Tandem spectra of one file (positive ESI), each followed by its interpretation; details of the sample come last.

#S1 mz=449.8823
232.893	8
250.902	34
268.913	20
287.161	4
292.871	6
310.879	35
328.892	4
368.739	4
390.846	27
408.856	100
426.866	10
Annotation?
Reads as inorganic or metal-containing ion. (p = 0.80). Elutes at 11.4 min. Collision energy 40.

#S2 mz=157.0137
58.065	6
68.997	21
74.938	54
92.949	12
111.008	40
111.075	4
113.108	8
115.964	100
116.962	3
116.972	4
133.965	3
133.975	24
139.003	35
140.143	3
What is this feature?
C6H5O5+; most likely C6H4O5 as [M+H]+. No structure assigned. Some main peaks are unassigned, so the spectrum may be mixed. The spectrum may be mixed. Elutes at 11.3 min. Collision energy 40.

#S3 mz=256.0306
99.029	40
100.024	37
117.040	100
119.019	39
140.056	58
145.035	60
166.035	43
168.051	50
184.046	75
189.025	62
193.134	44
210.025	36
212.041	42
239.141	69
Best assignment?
Mass differences fit CO2 to 212.041, CH2O2 to 210.025. The spectrum may be mixed. Elutes at 11.3 min. Collision energy 40.

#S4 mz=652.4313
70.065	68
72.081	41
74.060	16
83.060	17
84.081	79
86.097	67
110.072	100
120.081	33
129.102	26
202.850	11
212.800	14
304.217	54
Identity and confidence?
Candidate ion formulas, none certain: C36H59N3NaO6+ (score 0.13, explains 91%). Low-mass fragments fit 129.102 C6H13N2O+, 120.081 C8H10N+, 110.072 C5H8N3+, 86.097 C5H12N+, 84.081 C5H10N+, 83.060 C4H7N2+, 74.060 C3H8NO+, 72.081 C4H10N+, 70.065 C4H8N+. Commonly read as 120.081 (phenylalanine immonium), 110.072 (histidine immonium), 86.097 (leucine or isoleucine immonium), though other structures fit. Elutes at 11.6 min. Collision energy 40.

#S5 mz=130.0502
57.070	20
74.096	23
84.045	100	C4H6NO+ loss of CH2O2
98.910	7
130.051	35	C5H8NO3+ (precursor)
What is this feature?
Ion formula C5H8NO3+; adduct and structure open. (p = 1.00) The spectrum may be mixed. Elutes at 11.5 min. Collision energy 40.
Candidates, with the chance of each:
0.30 glutamic acid, NC(CCC(=O)O)C(=O)O as [M+H-H2O]+
0.04 Pyroglutamic acid, O=C1CCC(C(=O)O)N1 as [M+H]+
0.66 not listed

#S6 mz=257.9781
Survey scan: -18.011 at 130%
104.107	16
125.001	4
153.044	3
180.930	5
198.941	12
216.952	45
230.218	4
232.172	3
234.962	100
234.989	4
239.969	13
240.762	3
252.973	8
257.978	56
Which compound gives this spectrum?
Reads as inorganic or metal-containing ion. (p = 0.80). Elutes at 11.5 min. Collision energy 40.

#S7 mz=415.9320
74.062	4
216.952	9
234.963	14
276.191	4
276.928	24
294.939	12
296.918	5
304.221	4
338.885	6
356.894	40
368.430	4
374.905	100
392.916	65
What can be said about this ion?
Reads as inorganic or metal-containing ion. (p = 0.80). Elutes at 11.5 min. Collision energy 40.

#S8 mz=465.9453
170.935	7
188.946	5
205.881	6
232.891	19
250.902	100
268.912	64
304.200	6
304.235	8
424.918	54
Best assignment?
Reads as inorganic or metal-containing ion. (p = 0.65). Elutes at 11.3 min. Collision energy 40.

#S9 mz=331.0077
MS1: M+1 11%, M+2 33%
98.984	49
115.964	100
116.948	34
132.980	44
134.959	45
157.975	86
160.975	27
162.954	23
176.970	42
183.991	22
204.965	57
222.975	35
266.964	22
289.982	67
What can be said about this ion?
Reads as inorganic or metal-containing ion. (p = 0.80). Elutes at 11.4 min. Collision energy 40.

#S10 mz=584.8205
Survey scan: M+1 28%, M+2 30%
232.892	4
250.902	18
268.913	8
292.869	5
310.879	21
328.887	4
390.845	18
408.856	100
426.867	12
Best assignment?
Reads as inorganic or metal-containing ion. (p = 0.80). Elutes at 11.4 min. Collision energy 40.

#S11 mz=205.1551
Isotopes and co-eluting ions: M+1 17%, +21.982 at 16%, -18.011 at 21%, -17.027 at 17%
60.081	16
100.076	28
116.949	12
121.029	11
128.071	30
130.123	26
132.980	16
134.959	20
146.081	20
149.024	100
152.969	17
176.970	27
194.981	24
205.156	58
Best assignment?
Tentative composition C9H21N2O3+. The call may need more than this one scan. Some main peaks are unassigned, so the spectrum may be mixed. Elutes at 11.4 min. Collision energy 40.

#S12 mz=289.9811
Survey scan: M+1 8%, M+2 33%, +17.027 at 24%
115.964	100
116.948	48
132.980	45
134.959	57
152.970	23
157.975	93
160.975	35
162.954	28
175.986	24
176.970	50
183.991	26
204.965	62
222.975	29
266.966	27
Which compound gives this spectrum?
Reads as inorganic or metal-containing ion. (p = 0.80). Elutes at 11.4 min. Collision energy 40.

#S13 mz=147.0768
68.997	69	C3HO2+ loss of C2H10N2O
84.044	25	C4H6NO+ loss of CH5NO2
87.008	29	C3H3O3+ loss of C2H8N2
91.055	10
126.156	9
129.019	100
130.050	10	C5H8NO3+ loss of NH3
147.081	13
Which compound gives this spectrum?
Likely Glutamine, NC(=O)CCC(N)C(=O)O (C5H10N2O3, [M+H]+). (p = 0.76) The spectrum may be mixed. Elutes at 11.3 min. Collision energy 40.
Candidates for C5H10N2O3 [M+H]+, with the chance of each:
0.76 Glutamine, NC(=O)CCC(N)C(=O)O
0.04 [(1R)-1,4-diamino-4-oxobutyl] formate, NC(=O)CCC(N)OC=O
0.20 not listed

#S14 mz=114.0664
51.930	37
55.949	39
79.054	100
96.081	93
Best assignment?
Tentative composition C4H8N3O+. The spectrum may be mixed. Elutes at 11.5 min. Collision energy 40.

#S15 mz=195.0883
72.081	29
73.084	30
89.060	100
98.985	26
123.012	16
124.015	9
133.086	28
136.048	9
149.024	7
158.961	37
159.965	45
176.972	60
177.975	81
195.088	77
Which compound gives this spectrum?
Low-mass fragments fit 133.086 C6H13O3+, 89.060 C4H9O2+, 72.081 C4H10N+. Commonly read as 133.086 (polyethylene glycol unit), 89.060 (polyethylene glycol unit), though other structures fit. The spectrum may be mixed. Elutes at 11.5 min. Collision energy 40.

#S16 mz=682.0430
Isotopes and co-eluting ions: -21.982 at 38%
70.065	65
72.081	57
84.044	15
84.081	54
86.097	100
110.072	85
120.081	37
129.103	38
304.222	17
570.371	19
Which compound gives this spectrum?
Low-mass fragments fit 129.103 C6H13N2O+, 120.081 C8H10N+, 110.072 C5H8N3+, 86.097 C5H12N+, 84.081 C5H10N+, 84.044 C4H6NO+, 72.081 C4H10N+, 70.065 C4H8N+. Commonly read as 120.081 (phenylalanine immonium), 110.072 (histidine immonium), 86.097 (leucine or isoleucine immonium), though other structures fit. Elutes at 11.5 min. Collision energy 40.

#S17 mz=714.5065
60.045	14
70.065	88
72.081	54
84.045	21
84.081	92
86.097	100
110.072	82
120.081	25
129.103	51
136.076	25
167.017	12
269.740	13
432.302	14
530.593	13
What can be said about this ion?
Candidate ion formulas, none certain: C41H68N3O7+ (score 0.44, explains 87%). Low-mass fragments fit 136.076 C8H10NO+, 129.103 C6H13N2O+, 120.081 C8H10N+, 110.072 C5H8N3+, 86.097 C5H12N+, 84.081 C5H10N+, 84.045 C4H6NO+, 72.081 C4H10N+, 70.065 C4H8N+, 60.045 C2H6NO+. Commonly read as 136.076 (tyrosine immonium), 120.081 (phenylalanine immonium), 110.072 (histidine immonium), though other structures fit. Elutes at 11.6 min. Collision energy 40.

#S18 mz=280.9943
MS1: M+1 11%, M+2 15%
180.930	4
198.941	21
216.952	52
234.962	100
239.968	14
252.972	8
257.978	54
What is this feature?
Reads as inorganic or metal-containing ion. (p = 0.80). Elutes at 11.4 min. Collision energy 40.

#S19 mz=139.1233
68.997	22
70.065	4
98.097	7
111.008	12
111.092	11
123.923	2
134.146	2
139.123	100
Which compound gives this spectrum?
Tentative composition C8H15N2+. The spectrum may be mixed. Elutes at 11.3 min. Collision energy 40.

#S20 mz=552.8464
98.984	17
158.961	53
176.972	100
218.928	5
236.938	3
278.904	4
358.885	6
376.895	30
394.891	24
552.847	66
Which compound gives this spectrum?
Reads as inorganic or metal-containing ion. (p = 0.80). Elutes at 11.5 min. Collision energy 40.

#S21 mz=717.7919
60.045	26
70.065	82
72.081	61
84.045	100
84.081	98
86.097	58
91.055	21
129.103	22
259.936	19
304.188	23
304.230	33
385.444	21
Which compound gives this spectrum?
Low-mass fragments fit 129.103 C6H13N2O+, 91.055 C7H7+, 86.097 C5H12N+, 84.081 C5H10N+, 84.045 C4H6NO+, 72.081 C4H10N+, 70.065 C4H8N+, 60.045 C2H6NO+. Commonly read as 91.055 (benzyl or tropylium), 86.097 (leucine or isoleucine immonium), 84.081 (lysine or pipecolate immonium), though other structures fit. Elutes at 11.5 min. Collision energy 40.

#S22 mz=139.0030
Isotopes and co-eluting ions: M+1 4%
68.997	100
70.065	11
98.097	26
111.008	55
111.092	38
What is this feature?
Mass differences fit CO to 111.008. Low-mass fragments fit 111.008 C5H3O3+. Elutes at 11.3 min. Collision energy 40.

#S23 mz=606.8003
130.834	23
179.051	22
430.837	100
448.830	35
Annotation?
Reads as inorganic or metal-containing ion. (p = 0.65). Elutes at 11.6 min. Collision energy 40.

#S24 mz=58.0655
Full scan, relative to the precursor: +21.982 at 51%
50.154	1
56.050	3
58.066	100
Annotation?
Ion formula C3H8N+; adduct and structure open. May be an in-source fragment. Elutes at 11.4 min. Collision energy 40.

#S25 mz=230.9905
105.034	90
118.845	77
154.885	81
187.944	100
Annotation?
Tentative composition C6H8KO7+. This ion alone may not settle the call. Some main peaks are unassigned, so the spectrum may be mixed. Elutes at 11.4 min. Collision energy 40.

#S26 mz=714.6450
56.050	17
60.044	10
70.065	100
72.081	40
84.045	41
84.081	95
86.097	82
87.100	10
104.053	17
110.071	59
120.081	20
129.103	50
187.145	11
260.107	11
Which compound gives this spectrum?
Low-mass fragments fit 129.103 C6H13N2O+, 120.081 C8H10N+, 110.071 C5H8N3+, 86.097 C5H12N+, 84.081 C5H10N+, 84.045 C4H6NO+, 72.081 C4H10N+, 70.065 C4H8N+, 60.044 C2H6NO+, 56.050 C3H6N+. Commonly read as 120.081 (phenylalanine immonium), 110.071 (histidine immonium), 86.097 (leucine or isoleucine immonium), though other structures fit. Elutes at 11.4 min. Collision energy 40.

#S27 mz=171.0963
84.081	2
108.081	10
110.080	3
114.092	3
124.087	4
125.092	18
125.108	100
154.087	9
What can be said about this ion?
Ion formula C7H12N3O2+; adduct and structure open. The selected precursor is its M+1 isotope peak. The spectrum may be mixed. Elutes at 11.6 min. Collision energy 40.

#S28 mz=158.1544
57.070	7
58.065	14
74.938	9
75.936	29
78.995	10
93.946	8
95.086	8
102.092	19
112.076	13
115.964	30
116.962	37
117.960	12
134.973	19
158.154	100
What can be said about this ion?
Tentative composition C9H20NO+. Elutes at 11.3 min. Collision energy 40.

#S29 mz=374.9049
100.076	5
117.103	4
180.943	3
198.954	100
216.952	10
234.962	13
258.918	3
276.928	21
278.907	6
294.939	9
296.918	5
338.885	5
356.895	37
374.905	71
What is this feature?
Reads as inorganic or metal-containing ion. (p = 0.80) The spectrum may be mixed. Elutes at 11.3 min. Collision energy 40.

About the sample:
Acquired on: Thermo Q Exactive HF-X Orbitrap
Study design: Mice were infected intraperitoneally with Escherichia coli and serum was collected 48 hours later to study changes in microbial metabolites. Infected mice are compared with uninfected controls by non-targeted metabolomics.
Run details: method: positive ion data-dependent MS/MS; run type: pooled QC; material: Blood (serum); chromatography: HILIC; SeQuant ZIC- pHILIC (150 x 2.1mm,5um)
Study: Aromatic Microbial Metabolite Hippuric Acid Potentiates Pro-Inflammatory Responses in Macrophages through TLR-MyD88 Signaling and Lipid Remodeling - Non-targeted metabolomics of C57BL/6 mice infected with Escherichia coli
